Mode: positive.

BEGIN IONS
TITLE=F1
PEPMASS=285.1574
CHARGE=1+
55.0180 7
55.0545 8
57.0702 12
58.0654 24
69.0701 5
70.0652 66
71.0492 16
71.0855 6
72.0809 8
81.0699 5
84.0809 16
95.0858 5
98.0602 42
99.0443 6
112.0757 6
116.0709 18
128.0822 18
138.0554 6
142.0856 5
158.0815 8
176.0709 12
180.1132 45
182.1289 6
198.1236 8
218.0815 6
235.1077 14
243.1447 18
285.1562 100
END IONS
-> Likely formula C12H20N4O4 ([M+H]+, ion C12H21N4O4+). It comes off at 1.3 min.
Peak formulas, by exact mass: 285.1562: C12H21N4O4+ (precursor) | 243.1447: C10H19N4O3+ loss of C2H2O | 198.1236: C9H16N3O2+ loss of C3H5NO2 | 182.1289: C9H16N3O+ loss of C3H5NO3 | 180.1132: C9H14N3O+ loss of C3H7NO3 | 176.0709: C10H10NO2+ loss of C2H11N3O2 | 158.0815: C7H12NO3+ loss of C5H9N3O | 142.0856: C7H12NO2+ loss of C5H9N3O2 | 138.0554: C7H8NO2+ loss of C5H13N3O2 | 128.0822: C5H10N3O+ loss of C7H11NO3 | 116.0709: C5H10NO2+ loss of C7H11N3O2 | 112.0757: C6H10NO+ loss of C6H11N3O3 | 99.0443: C5H7O2+ loss of C7H14N4O2 | 98.0602: C5H8NO+ loss of C7H13N3O3 | 95.0858: C7H11+ loss of C5H10N4O4 | 84.0809: C5H10N+ | 81.0699: C6H9+ | 72.0809: C4H10N+ | 71.0855: C5H11+ | 71.0492: C4H7O+ | 70.0652: C4H8N+ | 69.0701: C5H9+ | 58.0654: C3H8N+ | 57.0702: C4H9+ | 55.0545: C4H7+ | 55.0180: C3H3O+
Chance of each structure for C12H20N4O4 [M+H]+: CC(=O)NC(CCCN=C1NC(=O)C(C)N1C)C(=O)O (in silico): 0.13 | other: 0.87

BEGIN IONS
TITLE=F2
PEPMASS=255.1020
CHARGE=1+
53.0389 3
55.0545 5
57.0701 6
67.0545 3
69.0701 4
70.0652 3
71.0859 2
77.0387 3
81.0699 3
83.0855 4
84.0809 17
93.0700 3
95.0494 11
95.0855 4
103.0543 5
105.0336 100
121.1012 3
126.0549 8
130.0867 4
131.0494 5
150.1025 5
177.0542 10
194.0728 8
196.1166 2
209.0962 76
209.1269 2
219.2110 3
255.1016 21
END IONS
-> Mass differences fit CH2O2 to 209.0962, C6H6 to 177.0542. Small ions: 150.1025 C8H12N3+, 103.0543 C8H7+, 95.0494 C6H7O+, 84.0809 C5H10N+, 57.0701 C4H9+. It comes off at 1.3 min.

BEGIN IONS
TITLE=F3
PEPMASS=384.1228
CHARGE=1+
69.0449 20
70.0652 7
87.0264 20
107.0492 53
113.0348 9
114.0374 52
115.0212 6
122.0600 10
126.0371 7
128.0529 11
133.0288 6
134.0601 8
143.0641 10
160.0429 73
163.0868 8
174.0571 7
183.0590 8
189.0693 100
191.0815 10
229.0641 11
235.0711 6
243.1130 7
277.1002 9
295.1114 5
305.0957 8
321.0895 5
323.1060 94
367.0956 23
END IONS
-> Tentative composition C16H22N3O6S+. It comes off at 1.3 min.
Peak formulas, by exact mass: 367.0956: C16H19N2O6S+ loss of NH3 | 323.1060: C15H19N2O4S+ loss of CH3NO2 | 321.0895: C15H17N2O4S+ loss of CH5NO2 | 305.0957: C15H17N2O3S+ loss of CH5NO3 | 295.1114: C14H19N2O3S+ loss of C2H3NO3 | 277.1002: C14H17N2O2S+ loss of C2H5NO4 | 243.1130: C14H15N2O2+ loss of C2H7NO4S | 235.0711: C11H11N2O4+ loss of C5H11NO2S | 229.0641: C9H13N2O3S+ loss of C7H9NO3 | 191.0815: C10H11N2O2+ loss of C6H11NO4S | 183.0590: C8H11N2OS+ | 163.0868: C9H11N2O+ | 160.0429: C6H10NO2S+ | 143.0641: C6H11N2S+ | 134.0601: C8H8NO+ | 133.0288: C8H5O2+ | 128.0529: C6H10NS+ | 126.0371: C6H8NS+ | 122.0600: C7H8NO+ | 115.0212: C5H7OS+ | 114.0374: C5H8NS+ | 113.0348: C4H5N2O2+ | 107.0492: C7H7O+ | 87.0264: C4H7S+ | 70.0652: C4H8N+ | 69.0449: C3H5N2+

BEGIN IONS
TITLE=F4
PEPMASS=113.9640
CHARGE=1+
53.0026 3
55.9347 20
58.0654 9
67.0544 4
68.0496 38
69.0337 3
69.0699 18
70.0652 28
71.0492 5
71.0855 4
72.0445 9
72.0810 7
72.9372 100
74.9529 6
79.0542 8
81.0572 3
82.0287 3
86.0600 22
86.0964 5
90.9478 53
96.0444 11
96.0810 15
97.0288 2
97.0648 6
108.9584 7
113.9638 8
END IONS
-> Probably not a sample metabolite as such: iron adduct ion, FeC2H4NO+. It comes off at 1.3 min.

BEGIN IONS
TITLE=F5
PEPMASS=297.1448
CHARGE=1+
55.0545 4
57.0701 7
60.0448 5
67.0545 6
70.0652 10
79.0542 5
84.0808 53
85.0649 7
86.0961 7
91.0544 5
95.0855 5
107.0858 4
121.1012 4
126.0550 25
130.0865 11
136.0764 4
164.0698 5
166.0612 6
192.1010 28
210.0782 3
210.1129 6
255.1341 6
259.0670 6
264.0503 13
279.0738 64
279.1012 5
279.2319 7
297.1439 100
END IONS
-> Likely formula C14H20N2O5 ([M+H]+, ion C14H21N2O5+). It comes off at 1.3 min.
Peak formulas, by exact mass: 297.1439: C14H21N2O5+ (precursor) | 255.1341: C12H19N2O4+ loss of C2H2O | 210.1129: C11H16NO3+ loss of C3H5NO2 | 164.0698: C9H10NO2+ loss of C5H11NO3 | 136.0764: C8H10NO+ loss of C6H11NO4 | 130.0865: C6H12NO2+ loss of C8H9NO3 | 126.0550: C6H8NO2+ loss of C8H13NO3 | 121.1012: C9H13+ loss of C5H8N2O5 | 107.0858: C8H11+ loss of C6H10N2O5 | 95.0855: C7H11+ | 91.0544: C7H7+ | 86.0961: C5H12N+ | 85.0649: C5H9O+ | 84.0808: C5H10N+ | 79.0542: C6H7+ | 70.0652: C4H8N+ | 67.0545: C5H7+ | 60.0448: C2H6NO+ | 57.0701: C4H9+ | 55.0545: C4H7+
Chance of each structure for C14H20N2O5 [M+H]+: CC(=O)NC(CCCCn1ccc(=O)c(O)c1C)C(=O)O (in silico): 0.10 | CC(=O)NC(CCCCn1cc(O)c(=O)cc1C)C(=O)O (in silico): 0.07 | other: 0.83

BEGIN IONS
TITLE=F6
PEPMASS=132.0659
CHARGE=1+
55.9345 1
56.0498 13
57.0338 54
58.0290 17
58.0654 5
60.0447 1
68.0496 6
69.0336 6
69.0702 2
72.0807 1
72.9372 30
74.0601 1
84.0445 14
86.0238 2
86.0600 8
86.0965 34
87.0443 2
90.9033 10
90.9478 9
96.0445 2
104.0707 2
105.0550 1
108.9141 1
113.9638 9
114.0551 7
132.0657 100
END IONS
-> Likely formula C5H9NO3 ([M+H]+, ion C5H10NO3+). It comes off at 1.3 min.
Peak formulas, by exact mass: 132.0657: C5H10NO3+ (precursor) | 114.0551: C5H8NO2+ loss of H2O | 96.0445: C5H6NO+ loss of 2 H2O | 86.0600: C4H8NO+ loss of CH2O2 | 84.0445: C4H6NO+ loss of CH4O2 | 69.0336: C4H5O+ loss of CH5NO2 | 68.0496: C4H6N+ loss of CH2O2 + H2O | 58.0654: C3H8N+ loss of C2H2O3 | 58.0290: C2H4NO+ loss of C3H6O2 | 57.0338: C3H5O+ loss of C2H5NO2 | 56.0498: C3H6N+ loss of C2H4O3

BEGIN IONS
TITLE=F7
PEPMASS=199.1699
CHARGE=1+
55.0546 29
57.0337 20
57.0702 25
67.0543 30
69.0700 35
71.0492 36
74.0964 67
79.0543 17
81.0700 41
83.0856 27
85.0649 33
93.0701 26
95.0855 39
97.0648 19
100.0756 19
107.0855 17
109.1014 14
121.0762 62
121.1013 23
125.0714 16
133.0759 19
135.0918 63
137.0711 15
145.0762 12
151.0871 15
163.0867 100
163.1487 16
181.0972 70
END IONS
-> Mass differences fit 2 H2O to 163.1487. Small ions: 109.1014 C8H13+, 97.0648 C6H9O+, 95.0855 C7H11+, 85.0649 C5H9O+, 83.0856 C6H11+, 81.0700 C6H9+, 71.0492 C4H7O+, 69.0700 C5H9+, 67.0543 C5H7+, 57.0702 C4H9+, 57.0337 C3H5O+, 55.0546 C4H7+. It comes off at 1.3 min.

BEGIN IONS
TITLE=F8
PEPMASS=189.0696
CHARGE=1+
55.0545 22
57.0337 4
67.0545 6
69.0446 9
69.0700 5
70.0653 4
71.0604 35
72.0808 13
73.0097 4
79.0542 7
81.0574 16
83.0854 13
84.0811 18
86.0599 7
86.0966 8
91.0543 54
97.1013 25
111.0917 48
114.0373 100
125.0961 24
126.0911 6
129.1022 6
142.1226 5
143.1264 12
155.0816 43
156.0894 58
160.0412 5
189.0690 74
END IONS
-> Tentative composition C7H13N2O2S+. The call may need more than this one scan. It comes off at 1.3 min.
Peak formulas, by exact mass: 189.0690: C7H13N2O2S+ (precursor) | 155.0816: C7H11N2O2+ loss of H2S | 129.1022: C6H13N2O+ loss of COS | 126.0911: C7H12NO+ loss of HNOS | 114.0373: C5H8NS+ loss of C2H5NO2 | 111.0917: C6H11N2+ loss of CH2O2S | 97.1013: C7H13+ loss of N2O2S | 91.0543: C7H7+ loss of H6N2O2S | 86.0966: C5H12N+ loss of C2HNO2S | 86.0599: C4H8NO+ loss of C3H5NOS | 84.0811: C5H10N+ loss of C2H3NO2S | 83.0854: C6H11+ loss of CH2N2O2S | 79.0542: C6H7+ loss of CH6N2O2S | 73.0097: C3H5S+ loss of C4H8N2O2 | 72.0808: C4H10N+ loss of C3H3NO2S | 71.0604: C3H7N2+ loss of C4H6O2S | 70.0653: C4H8N+ loss of C3H5NO2S | 69.0700: C5H9+ loss of C2H4N2O2S | 69.0446: C3H5N2+ loss of C4H8O2S | 67.0545: C5H7+ loss of C2H6N2O2S | 57.0337: C3H5O+ loss of C4H8N2OS | 55.0545: C4H7+ loss of C3H6N2O2S

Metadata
Organism: Mus musculus
Acquired on: Q Exactive
Study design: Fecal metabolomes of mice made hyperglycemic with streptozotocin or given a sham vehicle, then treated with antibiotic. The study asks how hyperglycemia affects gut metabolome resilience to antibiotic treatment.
Strain: C57BL/6J
Method: Q Exactive
Material: feces
Data set: Hyperglycemic Gut Antibiotic Resilience
Keywords: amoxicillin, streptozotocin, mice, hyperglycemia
